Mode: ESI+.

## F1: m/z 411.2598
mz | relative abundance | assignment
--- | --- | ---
98.0963 | 5 | C6H12N+
110.0698 | 7 | C5H8N3+
112.1105 | 7 | C7H14N+
141.1374 | 11 | C8H17N2+
146.0598 | 5 | C9H8NO+
153.1010 | 98 | C8H13N2O+
154.1051 | 8 | 
159.1145 | 6 | 
169.1326 | 52 | C9H17N2O+
175.0897 | 4 | 
181.0970 | 30 | C9H13N2O2+
183.1458 | 6 | 
195.1127 | 7 | C10H15N2O2+
197.1266 | 44 | C10H17N2O2+
199.1114 | 5 | C14H15O+
203.1154 | 10 | C12H15N2O+
212.1379 | 16 | C10H18N3O2+
213.1269 | 4 | C15H17O+
215.1383 | 100 | C10H19N2O3+
216.1416 | 9 | 
226.1233 | 6 | C15H16NO+
226.1558 | 5 | 
267.1157 | 5 | 
298.1757 | 48 | C14H24N3O4+
299.1781 | 10 | 
300.1698 | 6 | C17H22N3O2+
328.1690 | 10 | 
392.1649 | 11 | 
Best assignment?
C20H35N4O5+; most likely C20H34N4O5 as [M+H]+. No structure assigned. Confidence 0.84. Retention 3.2 min.

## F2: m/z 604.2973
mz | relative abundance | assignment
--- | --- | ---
116.0693 | 10 | C5H10NO2+
136.0750 | 41 | C8H10NO+
169.1332 | 51 | C9H17N2O+
197.1282 | 62 | C10H17N2O2+
198.1314 | 7 | 
201.1227 | 7 | C9H17N2O3+
227.1024 | 81 | C10H15N2O4+
228.1057 | 10 | 
229.1174 | 14 | C10H17N2O4+
233.1283 | 70 | C13H17N2O2+
234.1315 | 10 | 
245.1129 | 14 | C10H17N2O5+
261.1232 | 100 | C14H17N2O3+
262.1266 | 15 | 
298.1762 | 7 | 
326.1712 | 89 | 
327.1749 | 16 | 
342.1814 | 15 | C19H24N3O3+
344.1830 | 7 | C20H26NO4+
360.1920 | 44 | 
361.1955 | 9 | 
441.2340 | 31 | 
442.2382 | 8 | 
461.2389 | 20 | 
462.2408 | 5 | 
489.2342 | 97 | C24H33N4O7+
490.2378 | 27 | 
604.2969 | 81 | C29H42N5O9+ precursor
What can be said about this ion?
Likely beta-casochemotide-1, CC(C)C(NC(=O)C1CCCN1C(=O)C(N)Cc1ccc(O)cc1)C(=O)NC(CCC(=O)O)C(=O)N1CCCC1C(=O)O or a close isomer (C29H41N5O9, [M+H]+). Likely class: Polypeptides. Confidence 0.74. Retention 3.1 min.
Chance of each structure for C29H41N5O9 [M+H]+: beta-casochemotide-1, CC(C)C(NC(=O)C1CCCN1C(=O)C(N)Cc1ccc(O)cc1)C(=O)NC(CCC(=O)O)C(=O)N1CCCC1C(=O)O, p=74%; something else, p=26%

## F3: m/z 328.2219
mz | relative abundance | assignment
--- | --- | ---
110.0697 | 11 | C5H8N3+
116.0688 | 5 | C5H10NO2+
118.0830 | 4 | 
120.0789 | 11 | C8H10N+
127.0864 | 7 | C6H11N2O+
129.1026 | 13 | C6H13N2O+
130.0461 | 7 | 
132.0430 | 6 | C8H6NO+
136.0715 | 7 | C3H10N3O3+
139.0826 | 5 | 
155.1125 | 5 | 
157.1338 | 4 | C8H17N2O+
158.0594 | 5 | C10H8NO+
163.0880 | 6 | 
169.1321 | 8 | C9H17N2O+
170.1351 | 5 | 
175.0865 | 5 | C10H11N2O+
176.1162 | 6 | C10H14N3+
185.0891 | 4 | 
198.1320 | 4 | 
221.0889 | 6 | 
221.1060 | 7 | 
226.1122 | 6 | 
226.1545 | 5 | C11H20N3O2+
229.1529 | 100 | C11H21N2O3+ loss of C5H9NO
230.1556 | 11 | 
244.1653 | 7 | C11H22N3O3+ loss of C5H8O
266.1275 | 4 | 
What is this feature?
C16H30N3O4+; most likely C16H29N3O4 as [M+H]+. No structure assigned. Confidence 0.84. Retention 2.7 min.
Chance of each structure for C16H29N3O4 [M+H]+: CCC(C)C(NC(=O)C1CCCN1C(=O)C(N)C(C)C)C(=O)O, p=38%; Diprotin B, CC(C)CC(NC(=O)C1CCCN1C(=O)C(N)C(C)C)C(=O)O, p=17%; CC(C)C(N)C(=O)N1CCC(C(=O)NC(C(=O)O)C(C)C)CC1, p=5%; something else, p=40%

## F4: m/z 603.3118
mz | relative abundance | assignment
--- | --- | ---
136.0742 | 7 | C8H10NO+
147.0753 | 14 | C5H11N2O3+
169.1325 | 12 | C9H17N2O+
197.1278 | 18 | C10H17N2O2+
227.1014 | 5 | 
233.1266 | 6 | C13H17N2O2+
244.1288 | 100 | C10H18N3O4+
245.1324 | 13 | 
261.1228 | 5 | C14H17N2O3+
360.1923 | 5 | 
407.1930 | 9 | 
504.2497 | 6 | 
603.3144 | 24 | C29H43N6O8+ precursor
Best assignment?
Likely CC(C)C(N)C(=O)N1CCCC1C(=O)NC(Cc1ccc(O)cc1)C(=O)N1CCCC1C(=O)NC(CCC(N)=O)C(=O)O or a close isomer (C29H42N6O8, [M+H]+). Likely class: Polypeptides. Confidence 0.77. Retention 2.7 min.
Chance of each structure for C29H42N6O8 [M+H]+: CC(C)C(N)C(=O)N1CCCC1C(=O)NC(Cc1ccc(O)cc1)C(=O)N1CCCC1C(=O)NC(CCC(N)=O)C(=O)O, p=77%; something else, p=23%

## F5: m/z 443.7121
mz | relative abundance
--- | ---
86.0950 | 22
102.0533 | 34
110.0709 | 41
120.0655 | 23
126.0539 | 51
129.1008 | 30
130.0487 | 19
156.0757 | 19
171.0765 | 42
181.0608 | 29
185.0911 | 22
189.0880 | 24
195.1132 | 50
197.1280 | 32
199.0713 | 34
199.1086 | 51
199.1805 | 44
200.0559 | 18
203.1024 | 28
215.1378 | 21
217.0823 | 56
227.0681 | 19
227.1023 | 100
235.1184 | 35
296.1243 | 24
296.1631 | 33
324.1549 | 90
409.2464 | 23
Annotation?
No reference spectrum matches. No formula scored well. Fragments with one fitting formula: 120.0655 C4H10NO3+, 102.0533 C4H8NO2+, 86.0950 C5H12N+. Commonly read as 86.0950 (leucine or isoleucine immonium), though other structures fit. Retention 3.1 min.

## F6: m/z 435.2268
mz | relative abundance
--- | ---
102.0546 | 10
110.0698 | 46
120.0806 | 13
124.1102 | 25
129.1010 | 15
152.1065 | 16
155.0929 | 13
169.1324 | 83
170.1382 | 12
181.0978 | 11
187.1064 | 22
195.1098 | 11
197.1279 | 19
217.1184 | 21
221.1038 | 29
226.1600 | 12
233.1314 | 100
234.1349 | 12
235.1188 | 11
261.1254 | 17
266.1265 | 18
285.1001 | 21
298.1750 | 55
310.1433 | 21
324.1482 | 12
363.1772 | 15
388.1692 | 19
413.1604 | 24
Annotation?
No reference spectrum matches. No formula scored well. Fragments with one fitting formula: 120.0806 C8H10N+, 102.0546 C4H8NO2+. Retention 2.8 min.

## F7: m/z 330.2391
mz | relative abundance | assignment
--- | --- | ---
86.0947 | 100 | C5H12N+
110.0678 | 10 | 
110.0950 | 5 | C7H12N+
118.0837 | 18 | 
120.0777 | 8 | 
129.1001 | 32 | 
130.0467 | 6 | 
130.0671 | 8 | 
141.0655 | 7 | C6H9N2O2+
142.0495 | 9 | C6H8NO3+
153.1034 | 5 | 
154.1574 | 13 | C10H20N+
156.0760 | 5 | C6H10N3O2+
158.0572 | 7 | 
170.1153 | 8 | C9H16NO2+
183.1118 | 15 | C9H15N2O2+
183.1501 | 8 | 
185.1643 | 86 | C10H21N2O+
186.1643 | 9 | 
195.0779 | 7 | 
197.1288 | 5 | C10H17N2O2+
213.1594 | 19 | C11H21N2O2+
216.1245 | 28 | 
217.1536 | 50 | C10H21N2O3+
229.1527 | 9 | C11H21N2O3+
237.0827 | 5 | 
244.1658 | 9 | 
306.1435 | 6 | 
Best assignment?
Ion formula probably C16H32N3O4+. Confidence 0.58. Retention 2.8 min.
Chance of each structure for C16H31N3O4 [M+H]+: Ile-Val-Val, CCC(C)C(N)C(=O)NC(C(=O)NC(C(=O)O)C(C)C)C(C)C, p=20%; Leu-Val-Val, CC(C)CC(N)C(=O)NC(C(=O)NC(C(=O)O)C(C)C)C(C)C, p=19%; something else, p=61%

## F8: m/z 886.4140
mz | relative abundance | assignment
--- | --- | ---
227.1030 | 4 | 
245.1140 | 6 | 
296.1235 | 8 | 
296.1624 | 5 | 
324.1556 | 24 | 
325.1602 | 4 | 
409.2449 | 6 | 
437.2408 | 13 | 
522.2216 | 9 | 
540.2310 | 6 | 
551.2850 | 6 | 
552.2762 | 4 | 
573.2897 | 6 | 
635.3033 | 6 | 
653.3170 | 24 | 
654.3173 | 7 | 
670.3422 | 100 | 
671.3385 | 41 | 
672.3398 | 10 | 
767.3553 | 5 | C33H51N8O13+
886.4160 | 43 | C37H60N9O16+ precursor
Best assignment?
C37H60N9O16+; most likely C37H59N9O16 as [M+H]+. No structure assigned. Confidence 0.80. Retention 3.1 min.

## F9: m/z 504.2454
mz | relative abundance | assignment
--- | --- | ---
84.0418 | 6 | 
110.0701 | 12 | C5H8N3+
129.1024 | 10 | C6H13N2O+
130.0483 | 11 | C5H8NO3+
147.0746 | 24 | 
147.1095 | 7 | 
171.1104 | 6 | 
173.1269 | 11 | C8H17N2O2+
182.0447 | 9 | 
185.1663 | 6 | 
197.1264 | 6 | C10H17N2O2+
199.0695 | 6 | C8H11N2O4+
201.1237 | 12 | C9H17N2O3+
203.0975 | 6 | 
215.1385 | 8 | C10H19N2O3+
217.1245 | 7 | 
226.1171 | 10 | C10H16N3O3+
227.1014 | 14 | C10H15N2O4+
229.1510 | 6 | 
233.1285 | 25 | C13H17N2O2+
243.1321 | 9 | C11H19N2O4+
244.1302 | 100 | 
245.1338 | 20 | 
266.1268 | 8 | C16H16N3O+
275.1020 | 7 | C14H15N2O4+
323.1474 | 10 | 
388.1748 | 8 | 
436.2334 | 10 | 
What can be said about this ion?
Ion formula probably C24H34N5O7+. The call may need more than this one scan. Confidence 0.53. Retention 3.0 min.

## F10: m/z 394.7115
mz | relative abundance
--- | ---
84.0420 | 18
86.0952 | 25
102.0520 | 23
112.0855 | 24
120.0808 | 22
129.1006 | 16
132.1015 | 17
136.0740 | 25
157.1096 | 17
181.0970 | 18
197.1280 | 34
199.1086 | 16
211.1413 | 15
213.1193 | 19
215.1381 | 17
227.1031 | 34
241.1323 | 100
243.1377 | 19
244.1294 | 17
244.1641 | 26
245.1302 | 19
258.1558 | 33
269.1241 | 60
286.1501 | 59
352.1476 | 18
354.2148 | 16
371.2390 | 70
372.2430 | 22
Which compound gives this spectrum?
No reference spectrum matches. No formula scored well. Fragments with one fitting formula: 120.0808 C8H10N+, 86.0952 C5H12N+. Commonly read as 120.0808 (phenylalanine immonium), 86.0952 (leucine or isoleucine immonium), though other structures fit. Retention 3.2 min.

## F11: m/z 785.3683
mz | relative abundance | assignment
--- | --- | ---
199.0695 | 5 | C8H11N2O4+
227.1058 | 5 | C15H15O2+
244.1303 | 9 | 
296.1245 | 8 | 
296.1615 | 4 | 
314.1686 | 7 | 
324.1547 | 21 | 
325.1609 | 5 | 
358.1700 | 8 | 
409.2413 | 5 | 
437.2384 | 12 | 
438.2408 | 5 | 
472.2392 | 9 | 
522.2188 | 6 | 
540.2332 | 4 | 
552.2679 | 11 | 
569.2915 | 100 | 
570.2931 | 34 | 
571.3021 | 5 | 
653.3118 | 12 | 
654.3177 | 5 | 
785.3693 | 16 | C33H53N8O14+ precursor
Best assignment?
Ion formula probably C33H53N8O14+. Confidence 0.59. Retention 2.8 min.

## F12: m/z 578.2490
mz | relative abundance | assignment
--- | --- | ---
110.0695 | 18 | C5H8N3+
120.0790 | 23 | C8H10N+
127.0858 | 59 | C6H11N2O+
132.0993 | 24 | 
175.0890 | 100 | C7H15N2OS+
183.1482 | 39 | C10H19N2O+
199.0723 | 14 | 
203.0845 | 46 | 
211.1449 | 28 | C11H19N2O2+
217.0816 | 26 | C8H13N2O5+
217.1275 | 55 | C8H17N4O3+
218.1348 | 13 | 
226.1174 | 24 | C10H16N3O3+
227.0675 | 16 | 
235.1199 | 20 | 
245.0771 | 30 | 
245.1286 | 27 | 
247.1296 | 23 | 
261.0924 | 11 | 
314.1690 | 30 | 
315.1731 | 14 | 
330.2045 | 14 | C20H28NO3+
331.1629 | 33 | 
332.1271 | 16 | 
332.1656 | 12 | 
376.1197 | 14 | C15H22NO10+
428.2148 | 75 | 
429.2169 | 31 | 
Which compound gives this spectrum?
C23H40N5O10S+; most likely C23H39N5O10S as [M+H]+. No structure assigned. A better scan would help confirm this. Confidence 0.91. Retention 3.1 min.

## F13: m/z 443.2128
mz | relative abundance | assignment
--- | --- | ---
84.0434 | 27 | C4H6NO+
86.0947 | 65 | C5H12N+
102.0574 | 13 | 
110.0694 | 17 | C5H8N3+
129.0658 | 14 | C5H9N2O2+
129.0992 | 17 | 
167.0801 | 66 | C8H11N2O2+
173.1277 | 12 | C8H17N2O2+
195.0753 | 82 | C9H11N2O3+
196.0765 | 12 | 
197.1289 | 25 | C10H17N2O2+
203.1379 | 89 | C9H19N2O3+
212.1004 | 11 | C9H14N3O3+
213.0860 | 100 | C9H13N2O4+
214.0895 | 17 | 
215.1378 | 10 | C10H19N2O3+
217.1185 | 47 | C9H17N2O4+
223.0687 | 18 | C10H11N2O4+
235.1166 | 64 | 
236.1225 | 10 | 
241.0807 | 83 | C10H13N2O5+
244.1286 | 10 | C10H18N3O4+
266.1243 | 10 | 
308.1616 | 14 | 
314.1652 | 16 | 
354.1665 | 11 | 
363.1739 | 18 | C15H27N2O8+ loss of C4H4N2
391.1717 | 14 | 
What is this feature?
Ion formula probably C19H31N4O8+. Confidence 0.80. Retention 2.7 min.

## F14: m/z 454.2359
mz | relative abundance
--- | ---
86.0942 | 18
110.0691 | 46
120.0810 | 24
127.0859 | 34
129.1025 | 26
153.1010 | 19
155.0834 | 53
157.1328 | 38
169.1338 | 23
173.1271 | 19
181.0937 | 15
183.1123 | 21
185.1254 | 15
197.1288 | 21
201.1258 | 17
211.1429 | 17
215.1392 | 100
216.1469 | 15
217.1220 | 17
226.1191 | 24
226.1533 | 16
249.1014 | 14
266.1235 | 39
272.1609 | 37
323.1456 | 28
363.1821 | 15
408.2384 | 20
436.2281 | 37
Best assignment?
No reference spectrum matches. No formula scored well. Fragments with one fitting formula: 169.1338 C9H17N2O+, 129.1025 C6H13N2O+, 120.0810 C8H10N+. Commonly read as 120.0810 (phenylalanine immonium), though other structures fit. Retention 3.1 min.

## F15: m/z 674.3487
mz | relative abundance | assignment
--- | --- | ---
147.0754 | 8 | C5H11N2O3+
233.1280 | 13 | C13H17N2O2+
244.1286 | 100 | 
245.1317 | 12 | 
261.1229 | 8 | C14H17N2O3+
268.1646 | 5 | C13H22N3O3+
407.1914 | 5 | 
504.2448 | 22 | 
505.2475 | 7 | 
Best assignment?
Tentatively CC(N)C(=O)NC(C(=O)N1CCCC1C(=O)NC(Cc1ccc(O)cc1)C(=O)N1CCCC1C(=O)NC(CCC(N)=O)C(=O)O)C(C)C or a related isomer (C32H47N7O9, [M+H]+). Confidence 0.51. Retention 2.9 min.
Chance of each structure for C32H47N7O9 [M+H]+: CC(N)C(=O)NC(C(=O)N1CCCC1C(=O)NC(Cc1ccc(O)cc1)C(=O)N1CCCC1C(=O)NC(CCC(N)=O)C(=O)O)C(C)C, p=51%; something else, p=49%

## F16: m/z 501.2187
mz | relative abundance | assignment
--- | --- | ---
84.0425 | 12 | 
86.0944 | 8 | 
102.0532 | 30 | 
129.0644 | 5 | C5H9N2O2+
130.0485 | 31 | C5H8NO3+
148.0594 | 36 | C5H10NO4+
167.0815 | 6 | C8H11N2O2+
195.0759 | 8 | C9H11N2O3+
197.1281 | 100 | C10H17N2O2+
198.1315 | 8 | 
203.1010 | 5 | C8H15N2O4+
213.0868 | 10 | C9H13N2O4+
225.1229 | 21 | C11H17N2O3+
241.0821 | 56 | C10H13N2O5+
242.0842 | 6 | 
259.0920 | 53 | C10H15N2O6+
260.0962 | 6 | 
354.1666 | 5 | 
Identity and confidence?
C21H33N4O10+; most likely C21H32N4O10 as [M+H]+. No structure assigned. Likely class: Polypeptides. Confidence 0.89. Retention 2.9 min.
Chance of each structure for C21H32N4O10 [M+H]+: CC(C)CC(NC(=O)C1CCC(=O)N1)C(=O)NC(CCC(=O)O)C(=O)NC(CCC(=O)O)C(=O)O (in silico), p=8%; CCC(C)C(NC(=O)C1CCC(=O)N1)C(=O)NC(CCC(=O)O)C(=O)NC(CCC(=O)O)C(=O)O (in silico), p=7%; something else, p=85%

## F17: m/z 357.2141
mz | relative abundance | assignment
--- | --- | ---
84.0433 | 19 | C4H6NO+
84.0792 | 30 | C5H10N+
86.0940 | 14 | 
102.0524 | 14 | 
110.0724 | 8 | 
115.0852 | 41 | C5H11N2O+
129.1008 | 96 | C6H13N2O+
130.0491 | 20 | C5H8NO3+
148.0596 | 21 | C5H10NO4+
169.1325 | 8 | C9H17N2O+
181.0961 | 9 | C9H13N2O2+
181.1337 | 24 | C10H17N2O+
183.1493 | 30 | C10H19N2O+
195.1137 | 10 | 
197.1294 | 12 | 
198.1236 | 45 | C9H16N3O2+
200.1780 | 10 | 
201.1251 | 11 | C14H17O+
210.1596 | 24 | C11H20N3O+
214.1523 | 11 | C10H20N3O2+
226.1187 | 100 | 
228.1711 | 23 | 
243.1377 | 9 | 
261.1445 | 8 | C11H21N2O5+ loss of C5H8N2
294.1818 | 17 | C15H24N3O3+ loss of CH5NO2
325.2272 | 14 | 
339.2050 | 9 | 
342.2497 | 8 | 
Which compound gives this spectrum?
C16H29N4O5+; most likely C16H28N4O5 as [M+H]+. No structure assigned. Confidence 0.90. Retention 2.8 min.
Chance of each structure for C16H28N4O5 [M+H]+: Pro-Gln-Ile, CCC(C)C(NC(=O)C(CCC(N)=O)NC(=O)C1CCCN1)C(=O)O, p=16%; something else, p=84%

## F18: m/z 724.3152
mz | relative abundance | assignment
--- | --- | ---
120.0792 | 13 | C8H10N+
157.0957 | 11 | C7H13N2O2+
167.0810 | 15 | C8H11N2O2+
185.0913 | 35 | C8H13N2O3+
207.1119 | 7 | C11H15N2O2+
217.0814 | 36 | 
235.1056 | 16 | C12H15N2O3+
244.1291 | 19 | 
245.1134 | 12 | 
253.1187 | 19 | 
256.1308 | 9 | 
288.1192 | 24 | 
314.1499 | 26 | 
331.1598 | 13 | 
332.1609 | 16 | 
340.1520 | 8 | 
392.1634 | 7 | 
419.1928 | 10 | 
428.2138 | 65 | 
429.2191 | 13 | 
437.2036 | 100 | 
438.2053 | 21 | 
454.1917 | 10 | 
472.2018 | 7 | 
508.2404 | 19 | 
601.2634 | 11 | 
619.2661 | 12 | C28H39N6O10+
724.3146 | 24 | C31H46N7O13+ precursor
Which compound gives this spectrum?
C31H46N7O13+; most likely C31H45N7O13 as [M+H]+. No structure assigned. Likely class: Polypeptides. Confidence 0.89. Retention 3.0 min.
Chance of each structure for C31H45N7O13 [M+H]+: CC(NC(=O)C(CCC(=O)O)NC(=O)C(N)CO)C(=O)N1CCCC1C(=O)NC(CO)C(=O)NC(Cc1ccccc1)C(=O)NC(CO)C(=O)O (in silico), p=16%; CC(NC(=O)C(CO)NC(=O)C(N)CCC(=O)O)C(=O)N1CCCC1C(=O)NC(CO)C(=O)NC(Cc1ccccc1)C(=O)NC(CO)C(=O)O (in silico), p=4%; something else, p=80%

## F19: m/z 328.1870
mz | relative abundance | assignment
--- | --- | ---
84.0427 | 18 | C4H6NO+
86.0950 | 5 | C5H12N+
110.0698 | 7 | C5H8N3+
118.0853 | 16 | C5H12NO2+
129.1032 | 6 | 
130.0485 | 5 | C5H8NO3+
138.0901 | 12 | C8H12NO+
155.1164 | 13 | C8H15N2O+
183.1122 | 100 | C9H15N2O2+
184.1149 | 11 | 
185.1637 | 12 | C10H21N2O+
215.1379 | 5 | C10H19N2O3+
227.0672 | 5 | 
229.1541 | 7 | C11H21N2O3+ loss of C4H5NO2
244.1633 | 4 | C11H22N3O3+ loss of C4H4O2
Best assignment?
Ion formula probably C15H26N3O5+. Confidence 0.80. Retention 2.8 min.

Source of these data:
Species: Staphylococcus aureus
MS platform: impact
Method: positive polarity, MS2
Medium: CA-MHB
Strain: D592
Time: 5.25 h
Title: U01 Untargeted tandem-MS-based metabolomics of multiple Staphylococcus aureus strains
